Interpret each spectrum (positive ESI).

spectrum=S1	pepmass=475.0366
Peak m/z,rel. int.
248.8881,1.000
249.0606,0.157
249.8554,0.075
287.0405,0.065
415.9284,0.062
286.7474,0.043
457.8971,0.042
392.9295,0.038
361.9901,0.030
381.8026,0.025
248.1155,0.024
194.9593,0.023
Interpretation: Likely inorganic or metal-containing ion. Retention 173 s.

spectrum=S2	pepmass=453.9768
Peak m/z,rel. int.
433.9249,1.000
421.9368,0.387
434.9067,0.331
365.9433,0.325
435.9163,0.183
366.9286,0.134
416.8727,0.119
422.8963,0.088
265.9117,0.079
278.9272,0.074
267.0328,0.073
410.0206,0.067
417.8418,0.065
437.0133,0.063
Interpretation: Likely inorganic or metal-containing ion. Retention 391 s.

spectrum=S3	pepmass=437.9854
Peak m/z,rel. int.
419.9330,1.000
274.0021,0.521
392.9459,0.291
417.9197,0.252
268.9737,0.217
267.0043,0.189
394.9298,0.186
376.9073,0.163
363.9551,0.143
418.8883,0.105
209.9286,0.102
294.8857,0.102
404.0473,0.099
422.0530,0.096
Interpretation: Likely inorganic or metal-containing ion. Retention 399 s.

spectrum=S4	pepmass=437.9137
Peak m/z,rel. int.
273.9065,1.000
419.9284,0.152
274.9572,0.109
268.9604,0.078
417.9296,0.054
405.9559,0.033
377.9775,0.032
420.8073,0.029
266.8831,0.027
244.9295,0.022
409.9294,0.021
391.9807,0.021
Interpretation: Likely inorganic or metal-containing ion. Retention 405 s.

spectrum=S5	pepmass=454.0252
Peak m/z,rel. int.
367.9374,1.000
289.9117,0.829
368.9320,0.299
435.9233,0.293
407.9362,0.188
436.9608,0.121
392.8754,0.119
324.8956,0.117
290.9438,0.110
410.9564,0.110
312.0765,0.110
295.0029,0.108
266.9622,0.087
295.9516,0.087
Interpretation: Likely inorganic or metal-containing ion. Retention 409 s.

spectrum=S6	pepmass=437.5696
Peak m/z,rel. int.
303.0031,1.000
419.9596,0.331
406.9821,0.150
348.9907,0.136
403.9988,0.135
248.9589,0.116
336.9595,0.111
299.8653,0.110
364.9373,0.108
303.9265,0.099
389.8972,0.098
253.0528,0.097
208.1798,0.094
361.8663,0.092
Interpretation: Likely inorganic or metal-containing ion. Retention 471 s.

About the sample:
Source: Fungi
Instrument: amaZon X
Preparation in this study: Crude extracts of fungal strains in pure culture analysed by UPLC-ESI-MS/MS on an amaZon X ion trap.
This injection: material: crude extract of pure fungal culture; method: UPLC-ESI-MS/MS, amaZon X; setting: root endosphere isolate
Data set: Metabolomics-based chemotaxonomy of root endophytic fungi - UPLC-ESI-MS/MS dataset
